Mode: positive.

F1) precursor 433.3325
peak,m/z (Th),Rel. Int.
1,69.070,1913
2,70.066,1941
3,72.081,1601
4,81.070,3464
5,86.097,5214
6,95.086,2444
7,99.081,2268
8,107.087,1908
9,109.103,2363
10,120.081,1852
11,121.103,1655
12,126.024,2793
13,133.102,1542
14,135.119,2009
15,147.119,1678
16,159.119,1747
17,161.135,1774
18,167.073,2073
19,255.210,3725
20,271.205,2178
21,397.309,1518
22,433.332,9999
Losses from the precursor: 2 H2O to 397.309. Fragments with one fitting formula: 133.102 C10H13+, 120.081 C8H10N+, 109.103 C8H13+, 107.087 C8H11+, 95.086 C7H11+, 86.097 C5H12N+, 81.070 C6H9+, 72.081 C4H10N+, 70.066 C4H8N+, 69.070 C5H9+. Often a marker: 120.081 (phenylalanine immonium), 86.097 (leucine or isoleucine immonium), 70.066 (proline immonium); isomers are possible. RT = 181 s

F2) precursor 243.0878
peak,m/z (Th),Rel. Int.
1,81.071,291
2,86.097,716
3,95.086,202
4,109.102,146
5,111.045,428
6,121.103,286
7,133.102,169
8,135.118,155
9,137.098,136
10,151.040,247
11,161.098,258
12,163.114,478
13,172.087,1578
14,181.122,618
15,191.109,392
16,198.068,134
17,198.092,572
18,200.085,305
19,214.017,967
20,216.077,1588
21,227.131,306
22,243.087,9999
Tentatively lumichrome, Cc1cc2nc3[nH]c(=O)[nH]c(=O)c3nc2cc1C (C12H10N4O2, [M+H]+). RT = 181 s

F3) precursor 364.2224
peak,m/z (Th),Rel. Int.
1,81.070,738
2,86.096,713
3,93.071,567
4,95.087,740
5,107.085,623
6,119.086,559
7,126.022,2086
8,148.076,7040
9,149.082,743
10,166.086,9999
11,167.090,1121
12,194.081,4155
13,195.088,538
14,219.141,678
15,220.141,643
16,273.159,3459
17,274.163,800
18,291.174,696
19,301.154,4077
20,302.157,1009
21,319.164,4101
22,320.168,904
Tentative composition C19H30N3O4+. A better scan would help confirm this. RT = 182 s.
Peaks: 319.164 C17H23N2O4+ (C2H7N lost); 301.154 C17H21N2O3+ (C2H9NO lost); 273.159 C16H21N2O2+ (C3H9NO2 lost); 194.081 C10H12NO3+ (C9H18N2O lost); 166.086 C9H12NO2+ (C10H18N2O2 lost); 148.076 C9H10NO+; 119.086 C9H11+; 107.085 C8H11+; 95.087 C7H11+; 93.071 C7H9+; 86.096 C5H12N+; 81.070 C6H9+

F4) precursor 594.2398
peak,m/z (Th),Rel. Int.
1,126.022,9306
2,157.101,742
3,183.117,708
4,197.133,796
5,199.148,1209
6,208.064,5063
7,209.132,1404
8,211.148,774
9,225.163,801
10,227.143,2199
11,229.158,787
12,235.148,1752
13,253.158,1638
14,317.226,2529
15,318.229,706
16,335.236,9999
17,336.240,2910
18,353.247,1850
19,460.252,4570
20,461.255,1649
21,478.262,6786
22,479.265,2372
Likely formula C26H43NO10S2 ([M+H]+, ion C26H44NO10S2+). Class: Steroids and steroid derivatives. RT = 182 s.
Peaks: 353.247 C24H33O2+; 335.236 C24H31O+; 317.226 C24H29+; 253.158 C18H21O+; 235.148 C18H19+; 229.158 C16H21O+; 227.143 C16H19O+; 225.163 C17H21+; 211.148 C16H19+; 209.132 C16H17+; 208.064 C7H14NO4S+; 199.148 C15H19+; 197.133 C15H17+; 183.117 C14H15+; 157.101 C12H13+; 126.022 C2H8NO3S+

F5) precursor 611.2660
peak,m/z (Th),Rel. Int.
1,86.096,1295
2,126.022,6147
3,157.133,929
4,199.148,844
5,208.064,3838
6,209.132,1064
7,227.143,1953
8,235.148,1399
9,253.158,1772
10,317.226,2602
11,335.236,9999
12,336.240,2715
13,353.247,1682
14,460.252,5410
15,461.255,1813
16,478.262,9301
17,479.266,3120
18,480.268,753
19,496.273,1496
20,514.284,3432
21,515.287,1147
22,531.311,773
Likely formula C26H43NO10S2 ([M+NH4]+, ion C26H47N2O10S2+). Class: Steroids and steroid derivatives. RT = 183 s.
Peaks: 531.311 C26H47N2O7S+ (SO3 lost); 514.284 C26H44NO7S+ (H3NO3S lost); 496.273 C23H46NO6S2+ (C3HNO4 lost); 227.143 C16H19O+; 208.064 C7H14NO4S+; 199.148 C15H19+; 157.133 C8H17N2O+; 126.022 C2H8NO3S+; 86.096 C5H12N+

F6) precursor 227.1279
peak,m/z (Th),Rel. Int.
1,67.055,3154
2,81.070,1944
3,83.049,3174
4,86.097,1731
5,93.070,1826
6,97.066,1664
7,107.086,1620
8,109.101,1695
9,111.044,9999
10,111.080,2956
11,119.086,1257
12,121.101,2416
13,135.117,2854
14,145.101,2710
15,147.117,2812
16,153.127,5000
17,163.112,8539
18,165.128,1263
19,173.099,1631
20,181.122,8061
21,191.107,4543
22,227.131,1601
Losses from the precursor: 2 H2O to 191.107, CH2O2 to 181.122, CH2O2 + H2O to 163.112, C2H2O3 to 153.127. Fragments with one fitting formula: 147.117 C11H15+, 135.117 C10H15+, 121.101 C9H13+, 119.086 C9H11+, 109.101 C8H13+, 107.086 C8H11+, 97.066 C6H9O+, 93.070 C7H9+, 86.097 C5H12N+, 81.070 C6H9+, 67.055 C5H7+. Often a marker: 86.097 (leucine or isoleucine immonium); isomers are possible. RT = 183 s

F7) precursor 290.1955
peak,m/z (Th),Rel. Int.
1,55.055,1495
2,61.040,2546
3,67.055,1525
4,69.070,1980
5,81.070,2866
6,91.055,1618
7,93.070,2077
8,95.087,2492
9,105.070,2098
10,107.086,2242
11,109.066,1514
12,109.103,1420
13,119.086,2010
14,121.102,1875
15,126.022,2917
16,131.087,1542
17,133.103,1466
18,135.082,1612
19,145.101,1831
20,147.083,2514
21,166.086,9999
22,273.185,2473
Tentative composition C14H28NO5+. A better scan would help confirm this. Some main peaks are unassigned, so the spectrum may be mixed. RT = 183 s

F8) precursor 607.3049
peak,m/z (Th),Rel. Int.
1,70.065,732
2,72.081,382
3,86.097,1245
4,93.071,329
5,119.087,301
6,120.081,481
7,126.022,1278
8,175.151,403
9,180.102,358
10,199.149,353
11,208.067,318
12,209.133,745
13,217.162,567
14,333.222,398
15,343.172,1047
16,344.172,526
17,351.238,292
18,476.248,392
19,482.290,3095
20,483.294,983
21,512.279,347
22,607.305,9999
Fragments with one fitting formula: 120.081 C8H10N+, 93.071 C7H9+, 86.097 C5H12N+, 72.081 C4H10N+, 70.065 C4H8N+. Often a marker: 120.081 (phenylalanine immonium), 86.097 (leucine or isoleucine immonium), 70.065 (proline immonium); isomers are possible. RT = 183 s

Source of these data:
Species: Mus musculus
Acquired on: Q-Exactive
Preparation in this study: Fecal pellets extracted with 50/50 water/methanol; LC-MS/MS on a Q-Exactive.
Cage: 10
Latitude and longitude as deposited: 32.84 N, 117.26 W
Setting: In chamber
Dose: 4 weeks
Material: feces
Genotype: LDLR knockout
Time: collection 7
Medium: high-fat diet
Extract: 50/50 water/methanol
Treatment: intermittent hypoxia (IHH)
Data set: Mouse Fecal Metabolites
